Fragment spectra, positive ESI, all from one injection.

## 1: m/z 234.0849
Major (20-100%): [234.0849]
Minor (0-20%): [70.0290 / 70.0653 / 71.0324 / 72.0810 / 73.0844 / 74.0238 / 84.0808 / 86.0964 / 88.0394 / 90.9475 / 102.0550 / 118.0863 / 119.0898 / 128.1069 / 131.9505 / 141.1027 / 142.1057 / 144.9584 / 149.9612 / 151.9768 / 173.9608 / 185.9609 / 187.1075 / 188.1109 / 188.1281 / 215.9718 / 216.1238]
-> Composition C9H13N3NaO3+; not identified further. Another ion of the same compound would help confirm this. RT 172 s.

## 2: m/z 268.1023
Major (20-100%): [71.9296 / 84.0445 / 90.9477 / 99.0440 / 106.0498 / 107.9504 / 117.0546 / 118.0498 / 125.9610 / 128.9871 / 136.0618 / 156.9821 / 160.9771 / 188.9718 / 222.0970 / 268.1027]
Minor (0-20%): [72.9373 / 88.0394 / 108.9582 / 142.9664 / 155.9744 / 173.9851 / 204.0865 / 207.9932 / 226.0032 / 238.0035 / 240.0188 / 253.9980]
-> Mass differences fit CH2O2 to 222.0970, CH2O2 + H2O to 204.0865, C6H10O5 to 106.0498, C6H12O6 to 88.0394. Tentative composition C9H18NO8+. Some main peaks are unassigned, so the spectrum may be mixed. RT 184 s.

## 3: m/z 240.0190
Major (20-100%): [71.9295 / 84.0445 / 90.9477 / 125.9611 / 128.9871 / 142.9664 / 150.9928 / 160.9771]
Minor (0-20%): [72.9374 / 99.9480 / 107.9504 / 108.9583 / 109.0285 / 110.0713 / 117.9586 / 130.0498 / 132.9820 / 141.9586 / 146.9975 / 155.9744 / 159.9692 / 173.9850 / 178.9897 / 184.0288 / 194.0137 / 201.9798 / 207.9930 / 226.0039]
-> Mass differences fit CH2O2 to 194.0137. By mass alone: 130.0498 C5H8NO3+, 109.0285 C6H5O2+, 84.0445 C4H6NO+. Possible markers: 84.0445 (glutamate or glutamine fragment). RT 186 s.

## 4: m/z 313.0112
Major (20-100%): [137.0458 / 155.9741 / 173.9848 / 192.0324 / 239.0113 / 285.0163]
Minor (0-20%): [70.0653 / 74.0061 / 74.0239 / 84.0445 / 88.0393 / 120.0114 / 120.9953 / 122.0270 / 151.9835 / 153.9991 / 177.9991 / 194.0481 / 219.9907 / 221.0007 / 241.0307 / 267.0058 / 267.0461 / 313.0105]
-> Mass differences fit CO to 285.0163, CH2O2 to 267.0058, C2H2O3 to 239.0113. By mass alone: 88.0393 C3H6NO2+, 84.0445 C4H6NO+, 74.0239 C2H4NO2+. RT 186 s.

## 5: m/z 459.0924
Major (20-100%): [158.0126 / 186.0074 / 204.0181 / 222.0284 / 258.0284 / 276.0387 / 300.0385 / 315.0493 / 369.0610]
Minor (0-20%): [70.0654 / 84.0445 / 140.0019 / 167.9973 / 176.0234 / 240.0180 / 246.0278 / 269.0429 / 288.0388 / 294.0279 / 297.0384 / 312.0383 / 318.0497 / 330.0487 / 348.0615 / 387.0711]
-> By mass alone: 84.0445 C4H6NO+, 70.0654 C4H8N+. RT 189 s.

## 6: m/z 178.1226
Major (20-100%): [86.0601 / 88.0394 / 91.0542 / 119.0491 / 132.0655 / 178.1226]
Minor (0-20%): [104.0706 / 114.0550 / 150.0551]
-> Mass differences fit C3H9N to 119.0491. Fragments: 119.0491 C8H7O+, 86.0601 C4H8NO+. Tentative composition C11H16NO+. RT 190 s.

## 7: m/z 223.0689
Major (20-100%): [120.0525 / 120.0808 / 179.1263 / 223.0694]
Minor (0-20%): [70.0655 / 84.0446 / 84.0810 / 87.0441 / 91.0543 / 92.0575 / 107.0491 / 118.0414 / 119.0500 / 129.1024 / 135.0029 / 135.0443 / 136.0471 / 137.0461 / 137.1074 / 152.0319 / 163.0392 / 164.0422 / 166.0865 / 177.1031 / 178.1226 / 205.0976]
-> Assigned ions: 120.0808 C8H10N+, 119.0500 C8H7O+. Tentative composition C8H12N2NaO4+. RT 212 s.
Candidates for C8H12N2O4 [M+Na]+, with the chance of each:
- 3-[(2S,5S)-5-methyl-3,6-dioxopiperazin-2-yl]propanoic acid, CC1NC(=O)C(CCC(=O)O)NC1=O, p=24%
- other, p=76%

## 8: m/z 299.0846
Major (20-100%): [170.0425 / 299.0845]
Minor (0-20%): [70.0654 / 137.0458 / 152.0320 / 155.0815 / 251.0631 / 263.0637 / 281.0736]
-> Mass differences fit H2O to 281.0736, C5H7NO3 to 170.0425. Fragments: 281.0736 C10H14N2NaO6+, 170.0425 C5H9NNaO4+, 152.0320 C5H7NNaO3+. Tentatively .gamma.-Glutamyl-L-glutamic Acid, NC(CCC(=O)NC(CCC(=O)O)C(=O)O)C(=O)O (C10H16N2O7, [M+Na]+). Likely class: Carboxylic acids and derivatives. RT 215 s.
Candidates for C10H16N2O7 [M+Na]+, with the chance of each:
- .gamma.-Glutamyl-L-glutamic Acid, NC(CCC(=O)NC(CCC(=O)O)C(=O)O)C(=O)O, p=64%
- Glu-glu, NC(CCC(=O)O)C(=O)NC(CCC(=O)O)C(=O)O, p=23%
- other, p=13%

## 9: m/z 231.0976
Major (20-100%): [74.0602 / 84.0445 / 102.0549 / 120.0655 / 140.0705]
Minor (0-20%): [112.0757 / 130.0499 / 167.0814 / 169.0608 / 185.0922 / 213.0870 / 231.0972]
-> Mass differences fit H2O to 213.0870, C5H7NO3 to 102.0549. Tentatively Glu-Thr, CC(O)C(NC(=O)C(N)CCC(=O)O)C(=O)O or a related isomer (C9H16N2O6, [M+H-H2O]+). Likely class: Carboxylic acids and derivatives. RT 216 s.
Candidates, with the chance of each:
- CC(O)C(NC(=O)C1CCC(=O)N1)C(=O)O as [M+H]+, p=25%
- Glu-Thr, CC(O)C(NC(=O)C(N)CCC(=O)O)C(=O)O as [M+H-H2O]+, p=20%
- gamma-glutamylthreonine, CC(O)C(NC(=O)CCC(N)C(=O)O)C(=O)O as [M+H-H2O]+, p=4%
- other, p=51%

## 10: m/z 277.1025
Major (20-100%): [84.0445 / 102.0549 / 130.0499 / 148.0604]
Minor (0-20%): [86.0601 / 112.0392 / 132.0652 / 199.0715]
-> Mass differences fit C5H7NO3 to 148.0604. Likely .gamma.-Glutamyl-L-glutamic Acid, NC(CCC(=O)NC(CCC(=O)O)C(=O)O)C(=O)O (C10H16N2O7, [M+H]+). Likely class: Carboxylic acids and derivatives. RT 217 s.
Candidates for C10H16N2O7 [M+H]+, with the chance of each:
- .gamma.-Glutamyl-L-glutamic Acid, NC(CCC(=O)NC(CCC(=O)O)C(=O)O)C(=O)O, p=81%
- Glu-glu, NC(CCC(=O)O)C(=O)NC(CCC(=O)O)C(=O)O, p=5%
- other, p=14%

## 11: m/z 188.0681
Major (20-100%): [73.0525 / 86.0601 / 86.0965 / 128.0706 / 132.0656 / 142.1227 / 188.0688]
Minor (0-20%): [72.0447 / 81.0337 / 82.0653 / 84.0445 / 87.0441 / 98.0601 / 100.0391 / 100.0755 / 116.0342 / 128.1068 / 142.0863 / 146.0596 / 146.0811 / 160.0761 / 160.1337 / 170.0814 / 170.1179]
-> Composition C9H11NNaO2+; not identified further. Another ion of the same compound would help confirm this. RT 218 s.

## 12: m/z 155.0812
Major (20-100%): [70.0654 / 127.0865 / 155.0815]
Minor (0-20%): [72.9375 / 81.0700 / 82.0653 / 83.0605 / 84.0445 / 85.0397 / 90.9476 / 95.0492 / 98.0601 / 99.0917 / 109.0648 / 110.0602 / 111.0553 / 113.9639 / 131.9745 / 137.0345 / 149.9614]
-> Mass differences fit CO to 127.0865, CH3NO to 110.0602. Likely Cyclo-prolylglycine, O=C1NCC(=O)N2CCCC12 or a close isomer (C7H10N2O2, [M+H]+). Likely class: Carboxylic acids and derivatives. RT 218 s.
Candidates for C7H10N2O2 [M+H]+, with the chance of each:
- Cyclo-prolylglycine, O=C1NCC(=O)N2CCCC12, p=87%
- other, p=13%

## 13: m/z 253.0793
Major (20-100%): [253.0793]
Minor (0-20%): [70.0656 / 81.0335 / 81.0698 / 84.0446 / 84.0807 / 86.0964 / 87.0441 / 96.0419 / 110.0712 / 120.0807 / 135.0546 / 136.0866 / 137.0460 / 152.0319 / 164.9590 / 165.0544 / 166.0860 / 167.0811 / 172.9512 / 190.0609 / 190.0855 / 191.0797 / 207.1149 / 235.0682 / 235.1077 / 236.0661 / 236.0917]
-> Mass differences fit H2O to 235.0682. Composition C9H14N2NaO5+; not identified further. Another ion of the same compound would help confirm this. RT 219 s.

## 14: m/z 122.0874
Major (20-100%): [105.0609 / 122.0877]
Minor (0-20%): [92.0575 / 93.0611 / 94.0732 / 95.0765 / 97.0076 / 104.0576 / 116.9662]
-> Mass differences fit NH3 to 105.0609, HCN to 95.0765. RT 225 s.

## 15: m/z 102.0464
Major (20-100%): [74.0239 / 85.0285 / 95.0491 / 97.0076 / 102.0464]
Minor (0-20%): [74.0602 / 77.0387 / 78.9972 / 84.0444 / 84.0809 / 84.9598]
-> Unknown. RT 228 s.

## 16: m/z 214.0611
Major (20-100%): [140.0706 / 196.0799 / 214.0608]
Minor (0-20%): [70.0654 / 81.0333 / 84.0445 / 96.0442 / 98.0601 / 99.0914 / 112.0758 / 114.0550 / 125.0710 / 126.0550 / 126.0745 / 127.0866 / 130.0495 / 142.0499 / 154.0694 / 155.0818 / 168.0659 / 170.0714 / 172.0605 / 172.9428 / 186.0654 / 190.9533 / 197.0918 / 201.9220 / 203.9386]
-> Mass differences fit CO to 186.0654, CO2 to 170.0714. By mass alone: 140.0706 C7H10NO2+, 126.0550 C6H8NO2+, 114.0550 C5H8NO2+. RT 241 s.

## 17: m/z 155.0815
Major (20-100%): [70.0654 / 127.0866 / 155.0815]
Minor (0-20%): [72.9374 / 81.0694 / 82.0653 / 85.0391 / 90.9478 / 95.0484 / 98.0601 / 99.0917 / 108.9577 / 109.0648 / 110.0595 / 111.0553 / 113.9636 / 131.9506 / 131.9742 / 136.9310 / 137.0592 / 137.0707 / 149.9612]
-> Mass differences fit CO to 127.0866. Likely Cyclo-prolylglycine, O=C1NCC(=O)N2CCCC12 or a close isomer (C7H10N2O2, [M+H]+). Likely class: Carboxylic acids and derivatives. RT 244 s.
Candidates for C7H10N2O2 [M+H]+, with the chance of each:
- Cyclo-prolylglycine, O=C1NCC(=O)N2CCCC12, p=39%
- 3-propylidenepiperazine-2,5-dione, CCC=C1NC(=O)CNC1=O, p=4%
- other, p=57%

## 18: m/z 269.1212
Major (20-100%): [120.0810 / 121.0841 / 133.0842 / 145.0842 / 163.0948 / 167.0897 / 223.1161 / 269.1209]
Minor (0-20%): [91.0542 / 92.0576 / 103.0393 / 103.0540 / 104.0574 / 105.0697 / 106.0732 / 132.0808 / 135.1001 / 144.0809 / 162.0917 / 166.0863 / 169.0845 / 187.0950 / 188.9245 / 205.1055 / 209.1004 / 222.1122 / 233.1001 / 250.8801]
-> Mass differences fit 2 H2O to 233.1001, CH2O2 to 223.1161, C2H4O2 to 209.1004, CH2O2 + H2O to 205.1055. By mass alone: 105.0697 C8H9+, 103.0393 C4H7O3+, 91.0542 C7H7+. RT 252 s.

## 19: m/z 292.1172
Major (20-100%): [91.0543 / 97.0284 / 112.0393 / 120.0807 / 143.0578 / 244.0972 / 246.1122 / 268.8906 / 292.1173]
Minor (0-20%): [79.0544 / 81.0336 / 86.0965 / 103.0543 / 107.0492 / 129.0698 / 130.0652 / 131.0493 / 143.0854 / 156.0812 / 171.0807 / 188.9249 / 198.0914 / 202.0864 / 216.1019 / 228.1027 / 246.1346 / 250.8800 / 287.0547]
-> Mass differences fit CH2O2 to 246.1122, C6H10O5 to 130.0652. Tentative composition C15H18NO5+. RT 252 s.

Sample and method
Organism: Ampelomyces
Acquired on: Q Exactive
Method: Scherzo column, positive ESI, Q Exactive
Extract: methanol-water (1:1)
Material: fungal Filtrate
Project: Tomato Endophyte Positive Mode
